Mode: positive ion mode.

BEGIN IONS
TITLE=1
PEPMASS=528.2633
61.0398 30
81.0697 6 C6H9+
95.0854 6 C7H11+
137.0596 23 C8H9O2+
161.0595 7 C10H9O2+
163.0752 8 C10H11O2+
177.0912 68 C11H13O2+
178.2278 7
189.0909 9 C12H13O2+
233.0806 6 C13H13O4+
247.1694 8 C16H23O2+
257.1537 21 C17H21O2+
275.1646 14 C17H23O3+
335.1901 12 C16H31O5S+ (loss of C10H11NO3)
353.1981 13
353.2298 100 C24H33S+ (loss of C2H9NO8)
353.2667 8
371.1143 7
END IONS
Ion formula C26H42NO8S+; adduct and structure open. Class: Steroids and steroid derivatives. A better scan would help confirm this. Energy setting: 40.

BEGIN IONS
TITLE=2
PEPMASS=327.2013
67.0542 4 C5H7+
81.0701 7 C6H9+
84.0443 4
85.0286 100 C4H5O2+
86.0319 26
89.0598 78 C4H9O2+
98.9840 5
109.1011 4 C8H13+
130.0501 9
133.0859 9 C6H13O3+ (loss of C8H18O5)
153.0736 14
165.0910 8 C10H13O2+ (loss of C4H18O6)
166.0944 11
178.2273 4
184.1046 4
185.0960 9
252.9104 4
END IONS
Tentatively heptaethylene glycol, OCCOCCOCCOCCOCCOCCOCCO (C14H30O8, [M+H]+). Energy setting: 40.
Chance of each structure for C14H30O8 [M+H]+: heptaethylene glycol, OCCOCCOCCOCCOCCOCCOCCO 62% | something else 38%

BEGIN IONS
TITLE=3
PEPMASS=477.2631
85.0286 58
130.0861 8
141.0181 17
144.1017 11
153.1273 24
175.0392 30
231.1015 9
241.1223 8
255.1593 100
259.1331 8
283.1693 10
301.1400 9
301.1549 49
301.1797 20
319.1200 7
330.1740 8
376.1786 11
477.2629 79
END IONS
Small ions: 153.1273 C10H17O+, 144.1017 C7H14NO2+, 130.0861 C6H12NO2+, 85.0286 C4H5O2+. Energy setting: 30.

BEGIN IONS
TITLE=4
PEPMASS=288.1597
72.0809 2 C4H10N+
98.0602 2 C5H8NO+ (loss of C12H14O2)
123.0442 2 C7H7O2+ (loss of C10H15NO)
149.0599 1 C9H9O2+ (loss of C8H13NO)
165.1151 5 C10H15NO+•
166.1228 2 C10H16NO+ (loss of C7H6O2)
185.0964 2 C13H13O+ (loss of C4H9NO2)
189.0911 1 C12H13O2+ (loss of C5H9NO)
203.0706 2 C12H11O3+ (loss of C5H11N)
217.0864 1 C13H13O3+ (loss of C4H9N)
247.1004 1
265.0748 1
265.1116 5
270.1937 1
283.1221 2
288.1597 100 C17H22NO3+ (precursor)
END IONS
Likely formula C17H21NO3 ([M+H]+, ion C17H22NO3+). Energy setting: 20.
Chance of each structure for C17H21NO3 [M+H]+: O=C(C=CC=CCCc1ccc(O)c(O)c1)N1CCCC1 (in silico) 10% | something else 90%

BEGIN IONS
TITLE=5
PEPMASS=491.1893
85.0286 5 C4H5O2+
112.0758 5
229.0860 6 C14H13O3+
230.0894 8
315.1569 100 C17H24NaO4+ (loss of C6H8O6)
491.1887 12 C23H32NaO10+ (precursor)
END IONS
Likely formula C23H32O10 ([M+Na]+, ion C23H32NaO10+). A better scan would help confirm this. Energy setting: 30.

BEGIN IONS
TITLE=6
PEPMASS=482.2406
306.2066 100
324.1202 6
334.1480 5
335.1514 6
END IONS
Not annotated. Energy setting: 20.

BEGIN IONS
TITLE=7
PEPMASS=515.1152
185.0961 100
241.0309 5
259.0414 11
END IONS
Tentative formulas, best first: C20H23N2O14+, score 0.77. The first would be C20H22N2O14 as [M+H]+. Assuming C20H23N2O14+: fragments: 259.0414 C5H11N2O10+, 241.0309 C5H9N2O9+, 185.0961 C13H13O+. Energy setting: 40.

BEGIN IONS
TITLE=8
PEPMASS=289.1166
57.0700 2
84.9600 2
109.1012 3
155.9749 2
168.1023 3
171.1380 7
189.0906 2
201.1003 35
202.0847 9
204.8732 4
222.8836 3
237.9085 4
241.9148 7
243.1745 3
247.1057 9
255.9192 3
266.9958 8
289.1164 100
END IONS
Mass differences fit C2H2O to 247.1057. Small ions: 168.1023 C9H14NO2+, 109.1012 C8H13+, 57.0700 C4H9+. Energy setting: 25.

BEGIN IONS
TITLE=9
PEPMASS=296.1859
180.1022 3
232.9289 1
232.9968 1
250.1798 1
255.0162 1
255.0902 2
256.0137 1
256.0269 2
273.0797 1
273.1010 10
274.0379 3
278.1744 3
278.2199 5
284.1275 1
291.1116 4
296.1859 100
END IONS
Tentative composition C16H26NO4+. Energy setting: 10.

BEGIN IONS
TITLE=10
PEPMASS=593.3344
120.9081 2
205.0167 3
273.9508 2
343.1650 5 C19H23N2O4+
344.1728 19 C19H24N2O4+•
345.1718 3 C21H21N4O+
381.3148 2
399.3253 4
417.2268 4
417.2610 20
417.2969 3
417.3320 2
454.3640 2
468.2491 18 C26H34N3O5+ (loss of C7H11NO)
469.2571 15 C26H35N3O5+•
531.0195 2
541.9166 2
593.3329 100 C33H45N4O6+ (precursor)
END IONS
Tentative composition C33H45N4O6+. Class: Tetrapyrroles and derivatives. Energy setting: 20.
Chance of each structure for C33H44N4O6 [M+H]+: Urobilinogen, CCC1=C(C)C(Cc2[nH]c(Cc3[nH]c(CC4NC(=O)C(C)=C4CC)c(C)c3CCC(=O)O)c(CCC(=O)O)c2C)NC1=O 50% | something else 50%

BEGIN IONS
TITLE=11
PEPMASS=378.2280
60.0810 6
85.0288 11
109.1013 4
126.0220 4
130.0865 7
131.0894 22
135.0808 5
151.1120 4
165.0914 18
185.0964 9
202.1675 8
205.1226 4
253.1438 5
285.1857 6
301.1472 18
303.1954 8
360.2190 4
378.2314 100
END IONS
Mass differences fit C2H5NO2 to 303.1954. Small ions: 165.0914 C10H13O2+, 151.1120 C10H15O+, 135.0808 C9H11O+, 130.0865 C6H12NO2+, 109.1013 C8H13+, 85.0288 C4H5O2+, 60.0810 C3H10N+. Commonly read as 85.0288 (the acylcarnitine marker), though other structures fit. Energy setting: 25.

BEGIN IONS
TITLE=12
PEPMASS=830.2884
178.2279 10
185.0965 36 C13H13O+
225.0909 6 C15H13O2+
231.1020 19 C14H15O3+
374.8376 4
389.1239 100 C20H21O8+
751.3226 5
END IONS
Likely formula C20H22O9 ([2M+NH4]+, ion C40H48NO18+). This ion alone may not settle the call. Energy setting: 20.

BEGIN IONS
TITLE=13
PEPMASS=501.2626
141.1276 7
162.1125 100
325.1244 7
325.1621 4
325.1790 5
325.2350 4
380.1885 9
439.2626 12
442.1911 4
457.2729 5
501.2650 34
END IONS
Small ions: 162.1125 C7H16NO3+, 141.1276 C9H17O+. Energy setting: 20.

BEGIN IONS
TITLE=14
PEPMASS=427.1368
56.9648 10
57.0699 6 C4H9+
67.0542 8 C5H7+
81.0698 9 C6H9+
85.0284 10 C4H5O2+
93.0700 9 C7H9+
95.0494 7 C6H7O+
107.0854 10 C8H11+
109.1012 9 C8H13+
119.0854 6 C9H11+
120.0809 6
123.0553 20
133.1010 6 C10H13+
135.0801 7 C9H11O+
162.9917 6
165.0699 10 C13H9+
167.0857 100 C13H11+
255.0980 7
END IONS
Likely formula C21H24O8 ([M+Na]+, ion C21H24NaO8+). Class: Organooxygen compounds. A better scan would help confirm this. Energy setting: 50.
Chance of each structure for C21H24O8 [M+Na]+: O=C(O)C1OC(OCCOC(c2ccccc2)c2ccccc2)C(O)C(O)C1O (in silico) 12% | Bisphenol A mono-B-D-glucuronide, CC(C)(c1ccc(O)cc1)c1ccc(OC2OC(C(=O)O)C(O)C(O)C2O)cc1 12% | something else 76%

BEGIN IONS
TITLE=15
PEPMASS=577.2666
192.0808 3 C14H10N+
193.0651 3 C14H9O+
195.1493 17 C11H19N2O+
210.0914 3 C14H12NO+
225.1023 3 C14H13N2O+
249.1022 7 C16H13N2O+
261.1023 10 C17H13N2O+
365.1134 19 C20H17N2O5+
366.1633 5
383.1240 37 C20H19N2O6+ (loss of C11H18N2O)
386.2230 19 C25H28N3O+ (loss of C6H9NO6)
387.2071 5 C25H27N2O2+ (loss of C6H10N2O5)
401.2310 3
404.2338 4 C25H30N3O2+ (loss of C6H7NO5)
405.2181 3 C25H29N2O3+ (loss of C6H8N2O4)
443.2444 16
559.2547 4 C31H35N4O6+ (loss of H2O)
577.2656 100 C31H37N4O7+ (precursor)
END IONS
Likely formula C31H36N4O7 ([M+H]+, ion C31H37N4O7+). Energy setting: 20.

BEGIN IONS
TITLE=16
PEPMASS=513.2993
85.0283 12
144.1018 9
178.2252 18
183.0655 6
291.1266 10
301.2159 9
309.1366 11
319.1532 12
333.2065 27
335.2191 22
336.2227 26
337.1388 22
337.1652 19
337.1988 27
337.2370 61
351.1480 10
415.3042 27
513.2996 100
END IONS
Small ions: 144.1018 C7H14NO2+, 85.0283 C4H5O2+. Energy setting: 25.

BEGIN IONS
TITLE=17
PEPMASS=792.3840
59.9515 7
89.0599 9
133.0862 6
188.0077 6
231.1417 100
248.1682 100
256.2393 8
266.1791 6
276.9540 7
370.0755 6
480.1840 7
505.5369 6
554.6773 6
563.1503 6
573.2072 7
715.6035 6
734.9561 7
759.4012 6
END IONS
Small ions: 133.0862 C6H13O3+, 89.0599 C4H9O2+. Energy setting: 20.

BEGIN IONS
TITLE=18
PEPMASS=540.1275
85.0286 6 C4H5O2+
230.0371 8 C13H9ClNO+
258.0318 73 C14H9ClNO2+
286.0267 100 C15H9ClNO3+
END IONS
Tentative composition C24H27ClNO11+. Energy setting: 60.

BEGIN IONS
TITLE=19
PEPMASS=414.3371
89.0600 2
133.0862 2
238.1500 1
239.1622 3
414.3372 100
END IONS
Tentative composition C27H44NO2+. This ion alone may not settle the call. Energy setting: 20.

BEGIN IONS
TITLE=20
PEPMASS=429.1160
56.9648 11
81.0698 11 C6H9+
85.0285 8 C4H5O2+
91.0542 8 C7H7+
93.0700 7 C7H9+
95.0853 8 C7H11+
107.0855 7 C8H11+
119.0856 7 C9H11+
131.0856 7 C10H11+
143.0857 7 C11H11+
157.1013 8 C12H13+
159.1169 8 C12H15+
170.0724 11 C12H10O+•
171.1163 7 C13H15+
185.0963 100 C13H13O+
186.0995 8
253.1107 12
253.1946 10
END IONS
Tentative composition C20H22NaO9+. Possibly formed in the source. Energy setting: 50.

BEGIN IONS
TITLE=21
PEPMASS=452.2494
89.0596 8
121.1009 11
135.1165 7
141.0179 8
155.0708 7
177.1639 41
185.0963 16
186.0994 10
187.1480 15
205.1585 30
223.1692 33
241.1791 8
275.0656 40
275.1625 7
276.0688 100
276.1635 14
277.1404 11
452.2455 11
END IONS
Tentative composition C20H38NO10+. Energy setting: 30.

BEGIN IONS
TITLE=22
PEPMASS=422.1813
167.0856 100 C13H11+
END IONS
Tentative composition C21H28NO8+. Energy setting: 30.

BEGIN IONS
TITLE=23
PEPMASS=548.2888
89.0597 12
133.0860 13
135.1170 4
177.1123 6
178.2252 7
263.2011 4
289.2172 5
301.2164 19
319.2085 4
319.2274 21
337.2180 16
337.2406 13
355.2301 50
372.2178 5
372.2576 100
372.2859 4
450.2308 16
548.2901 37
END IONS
Mass differences fit C6H8O6 to 372.2576. Small ions: 133.0860 C6H13O3+, 89.0597 C4H9O2+. Energy setting: 20.

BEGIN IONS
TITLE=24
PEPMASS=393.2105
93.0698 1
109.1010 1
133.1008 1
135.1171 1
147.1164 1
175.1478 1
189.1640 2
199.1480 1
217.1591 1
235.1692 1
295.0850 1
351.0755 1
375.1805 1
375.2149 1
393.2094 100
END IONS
Small ions: 135.1171 C10H15+, 109.1010 C8H13+, 93.0698 C7H9+. Energy setting: 20.

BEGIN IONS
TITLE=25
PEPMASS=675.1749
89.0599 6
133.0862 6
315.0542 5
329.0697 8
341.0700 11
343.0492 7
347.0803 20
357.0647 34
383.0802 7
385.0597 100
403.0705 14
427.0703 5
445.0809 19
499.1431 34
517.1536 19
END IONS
Mass differences fit C6H8O6 to 499.1431. Small ions: 133.0862 C6H13O3+, 89.0599 C4H9O2+. Energy setting: 20.

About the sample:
Study organism: Homo sapiens
Project: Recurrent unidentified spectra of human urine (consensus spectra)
